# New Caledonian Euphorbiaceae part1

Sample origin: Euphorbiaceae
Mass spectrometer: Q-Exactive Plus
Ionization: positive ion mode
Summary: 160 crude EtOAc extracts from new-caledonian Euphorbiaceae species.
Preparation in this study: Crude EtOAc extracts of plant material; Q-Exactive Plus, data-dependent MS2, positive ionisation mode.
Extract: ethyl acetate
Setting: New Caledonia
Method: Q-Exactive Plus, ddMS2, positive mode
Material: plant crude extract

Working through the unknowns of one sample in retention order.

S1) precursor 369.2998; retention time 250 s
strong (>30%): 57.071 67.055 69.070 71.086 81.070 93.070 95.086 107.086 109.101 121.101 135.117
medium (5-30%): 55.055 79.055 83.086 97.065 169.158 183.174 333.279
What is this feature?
Low-mass fragments fit 109.101 C8H13+, 107.086 C8H11+, 95.086 C7H11+, 93.070 C7H9+, 83.086 C6H11+, 81.070 C6H9+, 79.055 C6H7+, 71.086 C5H11+, 69.070 C5H9+, 67.055 C5H7+, 57.071 C4H9+, 55.055 C4H7+.

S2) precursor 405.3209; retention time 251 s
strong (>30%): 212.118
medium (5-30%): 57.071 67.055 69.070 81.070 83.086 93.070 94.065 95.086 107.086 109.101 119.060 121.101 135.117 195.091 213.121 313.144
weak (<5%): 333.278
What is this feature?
Low-mass fragments fit 119.060 C7H7N2+, 109.101 C8H13+, 107.086 C8H11+, 95.086 C7H11+, 94.065 C6H8N+, 93.070 C7H9+, 83.086 C6H11+, 81.070 C6H9+, 69.070 C5H9+, 67.055 C5H7+, 57.071 C4H9+.

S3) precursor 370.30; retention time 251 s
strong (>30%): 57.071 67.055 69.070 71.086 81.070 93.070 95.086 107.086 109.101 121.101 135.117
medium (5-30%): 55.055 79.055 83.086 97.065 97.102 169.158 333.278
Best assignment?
Low-mass fragments fit 109.101 C8H13+, 107.086 C8H11+, 97.102 C7H13+, 95.086 C7H11+, 93.070 C7H9+, 83.086 C6H11+, 81.070 C6H9+, 79.055 C6H7+, 71.086 C5H11+, 69.070 C5H9+, 67.055 C5H7+, 57.071 C4H9+, 55.055 C4H7+.

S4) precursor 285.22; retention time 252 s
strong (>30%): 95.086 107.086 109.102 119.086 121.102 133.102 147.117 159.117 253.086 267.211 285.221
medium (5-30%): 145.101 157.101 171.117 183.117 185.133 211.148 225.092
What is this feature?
Low-mass fragments fit 157.101 C12H13+, 119.086 C9H11+, 109.102 C8H13+, 107.086 C8H11+, 95.086 C7H11+.

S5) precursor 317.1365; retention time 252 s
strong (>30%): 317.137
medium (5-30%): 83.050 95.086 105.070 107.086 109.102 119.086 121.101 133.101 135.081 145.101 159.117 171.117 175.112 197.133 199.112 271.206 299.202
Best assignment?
Low-mass fragments fit 119.086 C9H11+, 109.102 C8H13+, 107.086 C8H11+, 105.070 C8H9+, 95.086 C7H11+.

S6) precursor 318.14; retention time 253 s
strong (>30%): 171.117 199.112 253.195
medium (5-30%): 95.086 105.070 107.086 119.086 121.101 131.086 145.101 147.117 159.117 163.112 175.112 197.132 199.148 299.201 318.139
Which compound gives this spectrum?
Low-mass fragments fit 131.086 C10H11+, 119.086 C9H11+, 107.086 C8H11+, 105.070 C8H9+, 95.086 C7H11+.

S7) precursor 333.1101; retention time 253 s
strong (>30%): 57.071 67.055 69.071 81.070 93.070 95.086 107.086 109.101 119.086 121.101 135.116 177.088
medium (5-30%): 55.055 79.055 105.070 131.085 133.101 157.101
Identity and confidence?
Low-mass fragments fit 157.101 C12H13+, 119.086 C9H11+, 109.101 C8H13+, 107.086 C8H11+, 105.070 C8H9+, 95.086 C7H11+, 93.070 C7H9+, 81.070 C6H9+, 79.055 C6H7+, 69.071 C5H9+, 67.055 C5H7+, 57.071 C4H9+, 55.055 C4H7+.

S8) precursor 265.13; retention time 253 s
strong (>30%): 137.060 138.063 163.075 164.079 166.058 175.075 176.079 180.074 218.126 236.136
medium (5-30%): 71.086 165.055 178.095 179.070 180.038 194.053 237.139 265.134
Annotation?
Low-mass fragments fit 71.086 C5H11+.
